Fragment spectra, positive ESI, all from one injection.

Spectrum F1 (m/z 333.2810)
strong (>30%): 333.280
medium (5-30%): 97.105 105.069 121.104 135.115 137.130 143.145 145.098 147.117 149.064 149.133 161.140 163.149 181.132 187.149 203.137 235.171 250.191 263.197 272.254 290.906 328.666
Ion formula probably C20H38NaO2+. Another ion of the same compound would help confirm this. Observed at 7.5 min.

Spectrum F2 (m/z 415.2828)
strong (>30%): 133.026 [C6H6NaO2+] 327.231 415.283 [C24H40NaO4+ precursor]
medium (5-30%): 87.060 106.075 111.123 112.123 116.074 116.995 138.065 177.092 [C11H13O2+] 207.112 214.034 223.101 299.143 300.087 317.131 328.235 329.250 395.306
weak (<5%): 330.087 413.299
Ion formula probably C24H40NaO4+. This scan alone may not settle the call. Observed at 7.7 min.

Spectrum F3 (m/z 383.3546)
strong (>30%): 109.102 [C8H13+]
medium (5-30%): 110.105 127.113 [C8H15O+] 161.012 239.250 245.099 265.253 [C18H33O+] 339.345 381.300
weak (<5%): 86.098 107.068 127.079 149.136 157.016 223.094 237.033 244.116 257.250 [C16H33O2+] 338.168 338.342 365.337 381.130
C24H47O3+; most likely C24H46O3 as [M+H]+. No structure assigned. Observed at 7.7 min.

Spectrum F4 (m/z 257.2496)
strong (>30%): 257.250 [C16H33O2+ precursor]
medium (5-30%): 83.085 [C6H11+] 85.103 [C6H13+] 89.061 97.066 [C6H9O+] 97.102 [C7H13+] 101.061 [C5H9O2+] 103.076 [C5H11O2+] 117.092 [C6H13O2+] 125.101 131.106 [C7H15O2+]
weak (<5%): 81.072 [C6H9+] 87.081 [C5H11O+] 96.072 111.075 111.117 [C8H15+] 141.132 173.157 177.160 191.163 202.192 232.070
Probably FA 16:0, C16H32O2, as [M+H]+. Observed at 7.5 min.

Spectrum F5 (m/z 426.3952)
strong (>30%): 184.134 [C10H18NO2+] 408.384 [C26H50NO2+ (H2O lost)] 426.394 [C26H52NO3+ precursor]
medium (5-30%): 138.128 [C9H16N+] 154.117 166.128 171.018 207.223 240.269 [C16H34N+] 242.286 [C16H36N+] 243.289 252.013 252.888 302.326 312.026 336.335 362.247 380.403 385.242 386.191 409.384 424.328
The ion is C26H52NO3+. This scan alone may not settle the call. Observed at 7.7 min.

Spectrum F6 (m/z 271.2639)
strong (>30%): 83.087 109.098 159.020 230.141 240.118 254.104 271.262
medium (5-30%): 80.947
Ion formula probably C17H35O2+. Observed at 7.8 min.

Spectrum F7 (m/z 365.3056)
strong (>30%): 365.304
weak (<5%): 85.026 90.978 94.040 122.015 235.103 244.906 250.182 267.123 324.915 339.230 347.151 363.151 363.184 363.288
Ion formula probably C23H41O3+. This scan alone may not settle the call. Observed at 7.5 min.

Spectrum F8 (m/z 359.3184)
strong (>30%): 95.085 [C7H11+] 267.273 341.309 [C21H41O3+ (H2O lost)] 342.316
medium (5-30%): 81.073 83.088 85.102 [C6H13+] 97.102 [C7H13+] 99.108 109.106 120.073 123.119 140.894 162.133 163.078 165.166 [C12H21+] 166.982 207.209 251.270 255.084 261.196 268.279
The ion is C21H43O4+. This scan alone may not settle the call. Observed at 7.7 min.

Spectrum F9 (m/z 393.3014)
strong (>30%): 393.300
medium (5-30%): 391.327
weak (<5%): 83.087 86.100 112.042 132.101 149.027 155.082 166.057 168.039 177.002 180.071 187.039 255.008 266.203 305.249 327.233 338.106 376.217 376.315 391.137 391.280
Ion formula probably C24H41O4+. This scan alone may not settle the call. Observed at 7.6 min.

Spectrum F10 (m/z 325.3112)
strong (>30%): 247.243 [C18H31+ (C3H10O2 lost)] 265.254 [C18H33O+ (C3H8O lost)] 283.261 325.313 [C21H41O2+ precursor]
medium (5-30%): 81.070 [C6H9+] 83.086 [C6H11+] 93.070 [C7H9+] 97.101 [C7H13+] 109.104 111.118 [C8H15+] 135.117 [C10H15+] 139.114 [C9H15O+] 149.130 153.128 [C10H17O+] 163.150 [C12H19+] 185.153 [C11H21O2+] 191.180 195.177 [C13H23O+] 209.188 227.199 266.256 284.265
C21H41O2+; most likely C21H40O2 as [M+H]+. No structure assigned. Observed at 7.7 min.

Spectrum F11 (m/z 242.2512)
strong (>30%): 242.251 [C15H32NO+ precursor]
medium (5-30%): 85.103 [C6H13+] 99.117 [C7H15+] 198.098 205.203
Ion formula probably C15H32NO+. This scan alone may not settle the call. Observed at 7.4 min.

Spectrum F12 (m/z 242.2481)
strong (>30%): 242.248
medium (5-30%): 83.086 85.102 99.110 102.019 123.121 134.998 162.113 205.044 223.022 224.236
Ion formula probably C15H32NO+. This scan alone may not settle the call. Observed at 7.4 min.

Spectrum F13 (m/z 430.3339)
strong (>30%): 120.081 [C8H10N+] 166.088 [C9H12NO2+]
medium (5-30%): 82.075 121.085 397.344 428.332 428.369 430.333 [C27H44NO3+ precursor]
weak (<5%): 81.060 105.071 109.098 119.071 140.998 166.013 167.092 167.112 177.164 267.217 285.063 371.296 384.363 409.256
The ion is C27H44NO3+. This scan alone may not settle the call. Observed at 7.5 min.

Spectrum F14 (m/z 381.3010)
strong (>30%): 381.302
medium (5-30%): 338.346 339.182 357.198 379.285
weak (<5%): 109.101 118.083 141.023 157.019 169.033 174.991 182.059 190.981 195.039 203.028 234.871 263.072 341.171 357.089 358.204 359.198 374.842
Ion formula probably C23H41O4+. This scan alone may not settle the call. Observed at 7.6 min.

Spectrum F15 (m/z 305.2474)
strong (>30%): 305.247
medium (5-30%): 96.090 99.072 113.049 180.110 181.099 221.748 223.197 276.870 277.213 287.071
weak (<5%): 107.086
Ion formula probably C20H33O2+. This scan alone may not settle the call. Observed at 7.6 min.

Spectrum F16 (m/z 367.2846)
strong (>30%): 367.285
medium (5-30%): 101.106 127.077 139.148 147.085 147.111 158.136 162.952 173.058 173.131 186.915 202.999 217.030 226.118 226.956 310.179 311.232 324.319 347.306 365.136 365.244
The ion is C20H40NaO4+. Another ion of the same compound would help confirm this. Observed at 7.4 min.

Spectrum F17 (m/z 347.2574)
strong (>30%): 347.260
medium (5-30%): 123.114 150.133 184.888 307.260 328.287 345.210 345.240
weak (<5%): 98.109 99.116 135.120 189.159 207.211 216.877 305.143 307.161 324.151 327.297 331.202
Ion formula probably C22H35O3+. This scan alone may not settle the call. Observed at 7.4 min.

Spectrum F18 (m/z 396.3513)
strong (>30%): 86.098 [C5H12N+] 132.102 [C6H14NO2+]
medium (5-30%): 85.033 133.103 378.342 [C24H44NO2+ (H2O lost)] 396.348 [C24H46NO3+ precursor]
weak (<5%): 87.097 95.089 112.074 113.085 115.054 [C9H7+] 132.065 [C5H10NO3+] 134.105 147.120 149.131 153.128 173.092 187.163 201.129 211.102 337.077 394.315
Probably FA 18:1 amide of leucine, C24H45NO3, as [M+H]+. Observed at 7.5 min.

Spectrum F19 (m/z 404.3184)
strong (>30%): 120.082 [C8H10N+] 166.087 [C9H12NO2+]
medium (5-30%): 83.087 [C6H11+] 90.979 120.052 140.074 149.024 [C8H5O3+] 149.062 [C9H9O2+] 161.131 167.091 239.252 321.324 321.958 328.140 373.262 378.205 380.325 402.676 404.318 [C25H42NO3+ precursor]
weak (<5%): 166.956 398.225 402.251
Tentatively Phe-C16:0, CCCCCCCCCCCCCCCC(=O)NC(Cc1ccccc1)C(=O)O or a related isomer (C25H41NO3, [M+H]+). Observed at 7.4 min.
Chance of each structure for C25H41NO3 [M+H]+: Phe-C16:0, CCCCCCCCCCCCCCCC(=O)NC(Cc1ccccc1)C(=O)O: 70%; not listed: 30%

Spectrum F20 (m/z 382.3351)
strong (>30%): 118.086 [C5H12NO2+] 382.330 [C23H44NO3+ precursor]
medium (5-30%): 80.950 109.102 [C8H13+] 116.075 120.069 120.092 153.071 163.073 163.147 201.125 259.976 265.259 270.249 286.053 301.118 333.984 335.290 337.224 362.211 365.313 380.296
Tentatively the lipid FA 18:1 amide of valine (C23H43NO3, [M+H]+). Observed at 7.4 min.

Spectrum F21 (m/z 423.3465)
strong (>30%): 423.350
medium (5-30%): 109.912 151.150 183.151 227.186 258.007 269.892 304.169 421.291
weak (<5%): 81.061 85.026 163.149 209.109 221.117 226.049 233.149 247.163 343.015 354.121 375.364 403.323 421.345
Ion formula probably C24H48NaO4+. Another ion of the same compound would help confirm this. Observed at 7.7 min.

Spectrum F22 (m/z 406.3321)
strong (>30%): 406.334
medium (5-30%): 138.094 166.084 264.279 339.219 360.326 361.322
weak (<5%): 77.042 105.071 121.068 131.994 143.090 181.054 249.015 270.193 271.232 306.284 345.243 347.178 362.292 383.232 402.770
The ion is C25H44NO3+. This scan alone may not settle the call. Observed at 7.6 min.

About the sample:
Source: Homo sapiens
Acquired on: impact
Sample metadata: clinical group: healthy; extract: ethanol-water (9:1); time: day 6; method: C18 reverse phase, ESI positive, Maxis Impact HD; material: feces
Data set: Malawi Legume Study
Tags: Stool, metabolomics
MassIVE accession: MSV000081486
